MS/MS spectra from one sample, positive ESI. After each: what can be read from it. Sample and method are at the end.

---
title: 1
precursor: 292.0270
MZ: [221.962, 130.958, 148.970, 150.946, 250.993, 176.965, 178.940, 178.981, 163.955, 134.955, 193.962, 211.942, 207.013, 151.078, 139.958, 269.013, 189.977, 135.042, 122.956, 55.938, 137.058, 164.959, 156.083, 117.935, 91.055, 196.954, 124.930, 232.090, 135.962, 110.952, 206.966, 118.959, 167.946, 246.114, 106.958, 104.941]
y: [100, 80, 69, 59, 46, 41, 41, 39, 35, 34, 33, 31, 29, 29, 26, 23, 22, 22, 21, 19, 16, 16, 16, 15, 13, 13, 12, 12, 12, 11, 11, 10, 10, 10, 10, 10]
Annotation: Reads as inorganic or metal-containing ion. This scan alone may not settle the call. Confidence 0.78. Observed at 9.3 min.

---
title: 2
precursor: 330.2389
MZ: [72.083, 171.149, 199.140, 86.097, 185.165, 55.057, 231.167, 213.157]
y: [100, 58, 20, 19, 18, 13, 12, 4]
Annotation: Ion formula probably C16H32N3O4+. Another ion of the same compound would help confirm this. Some main peaks are unassigned, so the spectrum may be mixed. Observed at 9.3 min.

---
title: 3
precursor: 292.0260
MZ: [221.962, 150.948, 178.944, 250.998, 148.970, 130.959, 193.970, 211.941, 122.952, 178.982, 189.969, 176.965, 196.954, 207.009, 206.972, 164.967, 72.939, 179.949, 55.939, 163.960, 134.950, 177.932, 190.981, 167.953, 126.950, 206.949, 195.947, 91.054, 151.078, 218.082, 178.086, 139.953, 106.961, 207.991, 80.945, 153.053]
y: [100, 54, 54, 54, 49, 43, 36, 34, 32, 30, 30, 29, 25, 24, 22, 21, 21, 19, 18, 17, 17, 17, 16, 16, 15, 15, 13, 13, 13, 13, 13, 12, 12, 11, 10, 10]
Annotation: Reads as inorganic or metal-containing ion. Confidence 0.80. Observed at 9.3 min.

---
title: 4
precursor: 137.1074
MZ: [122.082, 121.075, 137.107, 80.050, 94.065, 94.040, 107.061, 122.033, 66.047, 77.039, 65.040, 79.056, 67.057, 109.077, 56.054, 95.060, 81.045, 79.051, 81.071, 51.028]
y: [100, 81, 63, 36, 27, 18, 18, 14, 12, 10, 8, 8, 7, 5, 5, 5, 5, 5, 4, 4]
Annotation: Likely formula C8H12N2 ([M+H]+, ion C8H13N2+). Confidence 0.99. Observed at 9.3 min.
Assigned peaks: m/z 137.107 precursor | m/z 121.075 C7H9N2+ (loss of CH4) | m/z 109.077 C6H9N2+ (loss of C2H4) | m/z 107.061 C6H7N2+ (loss of C2H6) | m/z 95.060 C5H7N2+ (loss of C3H6) | m/z 94.065 C6H8N+ (loss of C2H5N) | m/z 81.071 C6H9+ (loss of C2H4N2) | m/z 81.045 C4H5N2+ (loss of C4H8) | m/z 80.050 C5H6N+ (loss of C3H7N) | m/z 77.039 C6H5+ (loss of C2H8N2) | m/z 65.040 C5H5+ (loss of C3H8N2)

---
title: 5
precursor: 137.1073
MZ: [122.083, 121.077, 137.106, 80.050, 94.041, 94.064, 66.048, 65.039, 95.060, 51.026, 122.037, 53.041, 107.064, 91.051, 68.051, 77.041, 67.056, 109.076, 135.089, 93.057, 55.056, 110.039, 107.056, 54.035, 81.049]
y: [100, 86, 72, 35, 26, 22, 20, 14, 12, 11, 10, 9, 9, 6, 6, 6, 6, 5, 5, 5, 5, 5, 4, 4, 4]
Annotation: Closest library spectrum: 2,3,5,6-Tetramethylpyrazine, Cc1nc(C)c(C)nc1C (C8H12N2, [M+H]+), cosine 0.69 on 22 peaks; too weak to name it. Candidate ion formulas, none certain: C8H13N2+ 0.70. If right, neutral C8H12N2, [M+H]+. Under C8H13N2+: fragments: 121.077 C7H9N2+, 109.076 C6H9N2+, 95.060 C5H7N2+, 94.064 C6H8N+, 80.050 C5H6N+, 65.039 C5H5+, 54.035 C3H4N+. Losses from the precursor: C3H6 to 95.060. Observed at 9.3 min.

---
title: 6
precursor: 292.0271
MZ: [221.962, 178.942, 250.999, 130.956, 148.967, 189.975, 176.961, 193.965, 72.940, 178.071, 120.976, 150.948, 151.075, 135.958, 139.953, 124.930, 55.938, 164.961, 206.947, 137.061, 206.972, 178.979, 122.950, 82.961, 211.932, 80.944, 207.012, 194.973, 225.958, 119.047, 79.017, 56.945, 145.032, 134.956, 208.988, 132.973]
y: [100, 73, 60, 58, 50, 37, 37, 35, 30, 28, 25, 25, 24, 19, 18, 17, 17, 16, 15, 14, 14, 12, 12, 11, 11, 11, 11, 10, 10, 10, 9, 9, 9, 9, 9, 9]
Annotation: Reads as inorganic or metal-containing ion. This scan alone may not settle the call. Confidence 0.78. Observed at 9.3 min.

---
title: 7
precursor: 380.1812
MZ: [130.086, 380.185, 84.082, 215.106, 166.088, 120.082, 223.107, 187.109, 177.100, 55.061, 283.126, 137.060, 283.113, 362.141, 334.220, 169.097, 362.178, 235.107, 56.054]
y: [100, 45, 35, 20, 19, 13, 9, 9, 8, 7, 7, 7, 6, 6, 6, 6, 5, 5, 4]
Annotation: Likely formula C18H25N3O6 ([M+H]+, ion C18H26N3O6+). Confidence 0.89. Observed at 9.3 min.
Assigned peaks: m/z 380.185 precursor | m/z 235.107 C12H15N2O3+ | m/z 223.107 C11H15N2O3+ | m/z 215.106 C12H13N3O+• | m/z 187.109 C8H15N2O3+ | m/z 169.097 C8H13N2O2+ | m/z 166.088 C9H12NO2+ | m/z 137.060 C8H9O2+ | m/z 130.086 C6H12NO2+ | m/z 120.082 C8H10N+ | m/z 84.082 C5H10N+

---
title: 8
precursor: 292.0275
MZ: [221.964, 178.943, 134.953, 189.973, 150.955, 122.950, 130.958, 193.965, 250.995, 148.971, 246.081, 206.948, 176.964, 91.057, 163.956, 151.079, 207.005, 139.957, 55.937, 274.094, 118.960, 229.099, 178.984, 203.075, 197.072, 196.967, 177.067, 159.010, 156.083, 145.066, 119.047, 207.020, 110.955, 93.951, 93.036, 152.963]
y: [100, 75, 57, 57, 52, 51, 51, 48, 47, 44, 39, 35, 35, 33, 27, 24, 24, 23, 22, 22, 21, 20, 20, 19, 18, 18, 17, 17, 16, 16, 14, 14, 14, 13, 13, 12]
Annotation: Reads as inorganic or metal-containing ion. This scan alone may not settle the call. Confidence 0.77. Observed at 9.3 min.

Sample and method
Source given for the study: vinegar
Acquired on: Agilent 5977B,  TripleTOF5600
Sample metadata: material: commercial vinegar
Study: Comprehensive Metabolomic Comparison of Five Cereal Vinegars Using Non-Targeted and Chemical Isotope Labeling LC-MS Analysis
Tags: GC-MS, LC-MS
